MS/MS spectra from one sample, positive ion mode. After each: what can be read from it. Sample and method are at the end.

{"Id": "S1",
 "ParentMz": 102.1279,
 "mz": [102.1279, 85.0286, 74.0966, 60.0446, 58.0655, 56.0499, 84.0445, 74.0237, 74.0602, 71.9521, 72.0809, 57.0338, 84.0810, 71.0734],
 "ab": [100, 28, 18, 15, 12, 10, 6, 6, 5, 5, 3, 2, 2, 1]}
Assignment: The ion is C6H16N+. The spectrum may be mixed. Observed at 735 s. Collision energy 30.

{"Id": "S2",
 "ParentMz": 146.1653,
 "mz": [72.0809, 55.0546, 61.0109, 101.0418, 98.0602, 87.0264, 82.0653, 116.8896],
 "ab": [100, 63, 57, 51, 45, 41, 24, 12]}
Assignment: Tentatively spermidine, NCCCCNCCCN or a related isomer (C7H19N3, [M+H]+). The spectrum may be mixed. Observed at 735 s. Collision energy 30.

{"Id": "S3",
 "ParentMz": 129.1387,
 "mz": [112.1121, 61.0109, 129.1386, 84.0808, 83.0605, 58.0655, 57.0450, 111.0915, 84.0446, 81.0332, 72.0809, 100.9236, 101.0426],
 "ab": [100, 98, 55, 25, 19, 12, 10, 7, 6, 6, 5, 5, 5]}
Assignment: Likely formula C7H16N2 ([M+H]+, ion C7H17N2+). A better scan would help confirm this. The spectrum may be mixed. Observed at 735 s. Collision energy 30.
Peak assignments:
m/z 129.1386 precursor
m/z 112.1121 C7H14N+
m/z 84.0808 C5H10N+
m/z 72.0809 C4H10N+
m/z 58.0655 C3H8N+
m/z 57.0450 C2H5N2+

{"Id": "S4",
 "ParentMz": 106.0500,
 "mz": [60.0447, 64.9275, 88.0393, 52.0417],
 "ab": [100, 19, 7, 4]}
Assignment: Tentatively SERINE, NC(CO)C(=O)O (C3H7NO3, [M+H]+). Observed at 735 s. Collision energy 30.
Peak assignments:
m/z 88.0393 C3H6NO2+
m/z 60.0447 C2H6NO+
Chance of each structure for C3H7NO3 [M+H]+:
SERINE, NC(CO)C(=O)O: 62%
other: 38%

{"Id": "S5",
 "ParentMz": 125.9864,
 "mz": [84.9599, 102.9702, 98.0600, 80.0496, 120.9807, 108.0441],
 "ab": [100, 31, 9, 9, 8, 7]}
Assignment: Reads as calcium adduct ion (CaC3H4NO2+). Observed at 736 s. Collision energy 30.

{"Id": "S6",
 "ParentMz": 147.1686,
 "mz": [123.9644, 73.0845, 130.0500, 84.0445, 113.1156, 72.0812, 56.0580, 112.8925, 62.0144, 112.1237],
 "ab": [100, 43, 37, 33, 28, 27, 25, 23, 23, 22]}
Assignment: The ion is C7H20N3+. The selected precursor is its M+1 isotope peak. The spectrum may be mixed. Observed at 736 s. Collision energy 30.

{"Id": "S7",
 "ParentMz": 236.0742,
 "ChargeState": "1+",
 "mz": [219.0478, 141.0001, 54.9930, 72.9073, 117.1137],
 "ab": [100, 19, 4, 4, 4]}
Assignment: Best ion formula, uncertain: C12H14NO2S+. Observed at 736 s. Collision energy 30.
Peak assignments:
m/z 219.0478 C12H11O2S+
m/z 141.0001 C6H5O2S+

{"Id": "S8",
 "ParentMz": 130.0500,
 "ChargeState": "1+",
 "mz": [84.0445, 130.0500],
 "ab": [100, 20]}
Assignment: Likely formula C5H7NO3 ([M+H]+, ion C5H8NO3+). Observed at 737 s. Collision energy 30.
Peak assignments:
m/z 130.0500 precursor
m/z 84.0445 C4H6NO+
Chance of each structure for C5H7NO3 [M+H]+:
Pyroglutamic acid, O=C1CCC(C(=O)O)N1: 30%
other: 70%

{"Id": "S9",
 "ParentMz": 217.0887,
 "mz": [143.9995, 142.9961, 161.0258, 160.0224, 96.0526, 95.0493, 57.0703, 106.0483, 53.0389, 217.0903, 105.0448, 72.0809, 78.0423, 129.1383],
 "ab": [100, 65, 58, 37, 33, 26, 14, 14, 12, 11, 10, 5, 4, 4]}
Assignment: Reads as magnesium adduct ion (MgC4H16N3O4Na+). Observed at 737 s. Collision energy 30.

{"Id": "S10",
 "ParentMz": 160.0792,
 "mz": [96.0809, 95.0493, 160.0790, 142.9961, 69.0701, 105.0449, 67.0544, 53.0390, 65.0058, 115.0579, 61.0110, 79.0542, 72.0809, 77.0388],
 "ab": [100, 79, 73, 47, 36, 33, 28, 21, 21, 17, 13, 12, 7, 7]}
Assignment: Tentatively 6-methylsulfinylhexanenitrile, C[S+]([O-])CCCCCC#N (C7H13NOS, [M+H]+). Observed at 737 s. Collision energy 30.
Peak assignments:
m/z 160.0790 precursor
m/z 115.0579 C6H11S+
m/z 96.0809 C6H10N+
m/z 95.0493 C6H7O+
m/z 79.0542 C6H7+
m/z 77.0388 C6H5+
m/z 72.0809 C4H10N+
m/z 69.0701 C5H9+
m/z 67.0544 C5H7+
m/z 65.0058 CH5OS+
m/z 61.0110 C2H5S+
m/z 53.0390 C4H5+
Chance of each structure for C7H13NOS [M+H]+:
6-methylsulfinylhexanenitrile, C[S+]([O-])CCCCCC#N: 52%
6-(methylthio)hexanenitrile oxide, CSCCCCCC#[N+][O-]: 7%
other: 41%

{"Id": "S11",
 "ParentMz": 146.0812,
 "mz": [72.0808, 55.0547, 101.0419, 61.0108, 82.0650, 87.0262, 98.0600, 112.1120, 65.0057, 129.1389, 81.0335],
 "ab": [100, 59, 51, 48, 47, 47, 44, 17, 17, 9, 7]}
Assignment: Likely formula C6H11NO3 ([M+H]+, ion C6H12NO3+). Likely class: Carboxylic acids and derivatives. The spectrum may be mixed. Observed at 737 s. Collision energy 30.
Peak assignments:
m/z 98.0600 C5H8NO+
m/z 82.0650 C5H8N+
m/z 81.0335 C5H5O+
m/z 72.0808 C4H10N+
m/z 55.0547 C4H7+
Chance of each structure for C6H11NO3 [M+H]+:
2-formamido-3-methylbutanoic acid, CC(C)C(NC=O)C(=O)O: 7%
3-amino-4-methyl-2-oxopentanoic acid, CC(C)C(N)C(=O)C(=O)O: 5%
N-Isobutyrylglycine, CC(C)C(=O)NCC(=O)O: 4%
other: 84%

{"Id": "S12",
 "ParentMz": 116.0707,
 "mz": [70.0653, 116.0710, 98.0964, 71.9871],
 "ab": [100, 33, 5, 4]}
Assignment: Likely formula C5H9NO2 ([M+H]+, ion C5H10NO2+). Likely class: Carboxylic acids and derivatives. Observed at 738 s. Collision energy 30.
Peak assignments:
m/z 116.0710 precursor
m/z 70.0653 C4H8N+
Chance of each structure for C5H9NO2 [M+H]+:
Proline, O=C(O)C1CCCN1: 36%
other: 64%

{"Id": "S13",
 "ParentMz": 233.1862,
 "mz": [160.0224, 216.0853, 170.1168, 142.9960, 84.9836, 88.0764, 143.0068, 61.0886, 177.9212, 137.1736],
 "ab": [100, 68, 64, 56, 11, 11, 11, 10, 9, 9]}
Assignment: Best ion formula, uncertain: C11H25N2O3+. Much of the strong signal is not assigned to this ion. The spectrum may be mixed. Observed at 738 s. Collision energy 30.

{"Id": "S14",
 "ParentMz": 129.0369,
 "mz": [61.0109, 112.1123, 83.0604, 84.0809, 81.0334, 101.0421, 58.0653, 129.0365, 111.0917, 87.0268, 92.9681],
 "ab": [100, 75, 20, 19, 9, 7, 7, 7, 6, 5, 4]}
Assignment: By mass alone: 83.0604 C4H7N2+, 81.0334 C5H5O+. Formula: undetermined. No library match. The spectrum may be mixed. Observed at 738 s. Collision energy 30.

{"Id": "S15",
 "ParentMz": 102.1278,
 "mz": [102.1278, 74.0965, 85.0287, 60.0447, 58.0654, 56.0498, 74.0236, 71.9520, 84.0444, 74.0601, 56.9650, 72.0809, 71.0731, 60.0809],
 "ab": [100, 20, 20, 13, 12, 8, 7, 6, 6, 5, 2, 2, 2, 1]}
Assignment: Tentatively Triethylamine, CCN(CC)CC (C6H15N, [M+H]+). The spectrum may be mixed. Observed at 738 s. Collision energy 30.

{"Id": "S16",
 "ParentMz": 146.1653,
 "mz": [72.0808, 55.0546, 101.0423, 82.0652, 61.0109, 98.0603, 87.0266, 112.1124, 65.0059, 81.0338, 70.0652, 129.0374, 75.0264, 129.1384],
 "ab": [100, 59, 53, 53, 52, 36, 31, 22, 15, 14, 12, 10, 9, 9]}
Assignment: Tentatively spermidine, NCCCCNCCCN (C7H19N3, [M+H]+). Much of the strong signal is not assigned to this ion. The spectrum may be mixed. Observed at 738 s. Collision energy 30.

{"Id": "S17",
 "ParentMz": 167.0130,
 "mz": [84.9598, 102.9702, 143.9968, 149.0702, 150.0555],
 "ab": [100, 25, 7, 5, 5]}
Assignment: Reads as inorganic or metal-containing ion. Observed at 739 s. Collision energy 30.

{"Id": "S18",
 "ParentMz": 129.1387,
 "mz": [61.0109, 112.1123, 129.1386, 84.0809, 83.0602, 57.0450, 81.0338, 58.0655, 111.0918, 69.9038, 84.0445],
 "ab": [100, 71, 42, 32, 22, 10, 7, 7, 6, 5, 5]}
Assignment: The ion is C7H17N2+. A better scan would help confirm this. The spectrum may be mixed. Observed at 739 s. Collision energy 30.

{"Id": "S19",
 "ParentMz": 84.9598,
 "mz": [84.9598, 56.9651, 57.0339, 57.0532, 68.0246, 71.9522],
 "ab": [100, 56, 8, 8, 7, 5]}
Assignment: Reads as inorganic or metal-containing ion. Observed at 739 s. Collision energy 30.

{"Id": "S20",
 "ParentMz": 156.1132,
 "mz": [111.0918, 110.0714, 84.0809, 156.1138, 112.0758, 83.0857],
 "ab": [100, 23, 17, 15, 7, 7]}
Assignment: Likely formula C7H13N3O ([M+H]+, ion C7H14N3O+). Likely class: Carboxylic acids and derivatives. Observed at 739 s. Collision energy 30.
Peak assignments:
m/z 156.1138 precursor
m/z 111.0918 C6H11N2+
m/z 110.0714 C5H8N3+
m/z 84.0809 C5H10N+
m/z 83.0857 C6H11+

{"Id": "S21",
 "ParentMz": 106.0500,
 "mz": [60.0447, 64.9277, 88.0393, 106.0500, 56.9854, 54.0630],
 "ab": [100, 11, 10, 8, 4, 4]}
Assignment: Tentatively SERINE, NC(CO)C(=O)O (C3H7NO3, [M+H]+). Likely class: Carboxylic acids and derivatives. Observed at 740 s. Collision energy 30.
Peak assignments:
m/z 106.0500 precursor
m/z 88.0393 C3H6NO2+
m/z 60.0447 C2H6NO+
Chance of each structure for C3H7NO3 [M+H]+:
SERINE, NC(CO)C(=O)O: 62%
other: 38%

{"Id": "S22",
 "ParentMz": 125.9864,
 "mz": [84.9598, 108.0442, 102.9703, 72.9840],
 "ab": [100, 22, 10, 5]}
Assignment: Reads as calcium adduct ion (CaC3H4NO2+). Observed at 740 s. Collision energy 30.

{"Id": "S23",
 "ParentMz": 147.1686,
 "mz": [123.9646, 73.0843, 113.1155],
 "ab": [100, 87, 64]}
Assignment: The ion is C7H20N3+. The selected precursor is its M+1 isotope peak. The spectrum may be mixed. Observed at 740 s. Collision energy 30.

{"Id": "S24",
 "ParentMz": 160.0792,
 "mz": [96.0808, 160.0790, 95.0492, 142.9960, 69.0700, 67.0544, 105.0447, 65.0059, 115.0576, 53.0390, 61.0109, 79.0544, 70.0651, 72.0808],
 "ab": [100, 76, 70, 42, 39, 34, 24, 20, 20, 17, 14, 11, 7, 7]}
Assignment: Tentatively 6-methylsulfinylhexanenitrile, C[S+]([O-])CCCCCC#N (C7H13NOS, [M+H]+). Observed at 740 s. Collision energy 30.
Peak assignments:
m/z 160.0790 precursor
m/z 115.0576 C6H11S+
m/z 96.0808 C6H10N+
m/z 95.0492 C6H7O+
m/z 79.0544 C6H7+
m/z 72.0808 C4H10N+
m/z 70.0651 C4H8N+
m/z 69.0700 C5H9+
m/z 67.0544 C5H7+
m/z 65.0059 CH5OS+
m/z 61.0109 C2H5S+
m/z 53.0390 C4H5+
Chance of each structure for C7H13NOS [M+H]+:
6-methylsulfinylhexanenitrile, C[S+]([O-])CCCCCC#N: 52%
6-(methylthio)hexanenitrile oxide, CSCCCCCC#[N+][O-]: 7%
other: 41%

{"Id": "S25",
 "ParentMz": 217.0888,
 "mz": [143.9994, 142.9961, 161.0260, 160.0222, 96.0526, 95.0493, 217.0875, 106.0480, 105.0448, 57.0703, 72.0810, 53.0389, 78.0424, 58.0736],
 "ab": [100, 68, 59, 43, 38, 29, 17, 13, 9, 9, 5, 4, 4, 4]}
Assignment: Reads as magnesium adduct ion (MgC4H16N3O4Na+). Observed at 741 s. Collision energy 30.

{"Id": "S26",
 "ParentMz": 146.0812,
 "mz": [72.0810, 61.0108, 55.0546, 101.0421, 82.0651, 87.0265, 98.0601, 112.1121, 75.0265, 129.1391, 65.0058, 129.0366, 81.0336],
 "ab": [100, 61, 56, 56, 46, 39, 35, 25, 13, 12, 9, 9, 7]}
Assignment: Likely formula C6H11NO3 ([M+H]+, ion C6H12NO3+). Likely class: Carboxylic acids and derivatives. The spectrum may be mixed. Observed at 741 s. Collision energy 30.
Peak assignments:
m/z 98.0601 C5H8NO+
m/z 82.0651 C5H8N+
m/z 81.0336 C5H5O+
m/z 72.0810 C4H10N+
m/z 55.0546 C4H7+
Chance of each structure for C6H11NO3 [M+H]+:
2-formamido-3-methylbutanoic acid, CC(C)C(NC=O)C(=O)O: 7%
3-amino-4-methyl-2-oxopentanoic acid, CC(C)C(N)C(=O)C(=O)O: 5%
N-Isobutyrylglycine, CC(C)C(=O)NCC(=O)O: 4%
other: 84%

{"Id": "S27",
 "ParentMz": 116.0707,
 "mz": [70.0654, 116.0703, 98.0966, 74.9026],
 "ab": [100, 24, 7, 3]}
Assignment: Likely formula C5H9NO2 ([M+H]+, ion C5H10NO2+). Likely class: Carboxylic acids and derivatives. Observed at 741 s. Collision energy 30.
Peak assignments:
m/z 116.0703 precursor
m/z 70.0654 C4H8N+
Chance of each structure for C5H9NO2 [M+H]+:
Proline, O=C(O)C1CCCN1: 36%
other: 64%

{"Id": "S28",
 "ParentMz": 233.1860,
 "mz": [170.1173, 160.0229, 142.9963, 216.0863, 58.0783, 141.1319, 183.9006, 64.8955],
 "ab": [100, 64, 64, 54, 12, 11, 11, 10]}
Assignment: Best ion formula, uncertain: C11H25N2O3+. Much of the strong signal is not assigned to this ion. Observed at 741 s. Collision energy 30.

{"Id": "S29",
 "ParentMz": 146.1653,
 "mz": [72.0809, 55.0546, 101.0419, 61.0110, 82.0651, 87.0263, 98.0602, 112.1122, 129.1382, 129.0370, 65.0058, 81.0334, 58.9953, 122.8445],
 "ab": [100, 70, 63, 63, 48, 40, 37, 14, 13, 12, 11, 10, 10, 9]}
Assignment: Tentatively spermidine, NCCCCNCCCN (C7H19N3, [M+H]+). Much of the strong signal is not assigned to this ion. The spectrum may be mixed. Observed at 742 s. Collision energy 30.

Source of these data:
Species: Arabidopsis thaliana
Mass spectrometer: Thermo Q Exactive HF hybrid Orbitrap
Run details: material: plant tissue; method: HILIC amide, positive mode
Project: Arabidopsis Nit1 knockout metabolomics
